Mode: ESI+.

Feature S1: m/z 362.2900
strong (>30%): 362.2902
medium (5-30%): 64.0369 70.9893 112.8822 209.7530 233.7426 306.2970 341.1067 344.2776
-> Best ion formula, uncertain: C19H40NO5+. This ion alone may not settle the call. Observed at 190 s.

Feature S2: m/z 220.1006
strong (>30%): 74.0603 [C3H8NO+] 86.0966 [C5H12N+] 220.0999 [C9H18NO3S+ precursor]
medium (5-30%): 56.0500 [C3H6N+] 60.0448 [C2H6NO+] 61.0111 [C2H5S+] 70.0655 [C4H8N+] 72.0813 [C4H10N+] 73.0109 [C3H5S+] 84.0809 [C5H10N+] 88.0394 [C3H6NO2+] 94.0651 [C6H8N+] 100.0757 [C5H10NO+] 101.0599 [C5H9O2+] 104.0527 [C4H10NS+] 107.0858 [C8H11+] 112.0755 [C6H10NO+] 118.0863 [C5H12NO2+] 130.0499 [C5H8NO3+] 142.0866 [C7H12NO2+] 149.0121 160.0966 [C7H14NO3+] 166.1221 174.1134 [C8H16NO3+] 202.0894 [C9H16NO2S+] 202.1071 202.1442 211.0309
-> Best ion formula, uncertain: C9H18NO3S+. This ion alone may not settle the call. Observed at 21 s.

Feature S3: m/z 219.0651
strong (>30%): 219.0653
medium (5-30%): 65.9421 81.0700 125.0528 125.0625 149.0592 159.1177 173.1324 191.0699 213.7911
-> Best ion formula, uncertain: C12H11O4+. Observed at 236 s.

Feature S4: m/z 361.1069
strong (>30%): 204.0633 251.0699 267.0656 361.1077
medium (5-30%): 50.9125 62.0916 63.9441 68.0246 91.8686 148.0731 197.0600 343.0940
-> Candidate ion formulas, none certain: C19H18FO6+ 0.21. By mass alone: 68.0246 C2H2N3+. Observed at 206 s.

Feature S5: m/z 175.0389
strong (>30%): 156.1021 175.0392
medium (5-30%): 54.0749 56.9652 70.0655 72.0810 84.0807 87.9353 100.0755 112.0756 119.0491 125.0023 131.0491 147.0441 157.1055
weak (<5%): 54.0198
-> Neutral losses: CO to 147.0441, CO2 to 131.0491. By mass alone: 112.0756 C6H10NO+, 100.0755 C5H10NO+, 70.0655 C4H8N+. Observed at 31 s.

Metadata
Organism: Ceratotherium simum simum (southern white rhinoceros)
Instrument: Q Exactive
Method: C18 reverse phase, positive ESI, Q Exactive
Extract: methanol-water (1:1)
Sex: male
Material: feces
Health: healthy
Dataset: SD Zoo - Rhino fecal samples 2019
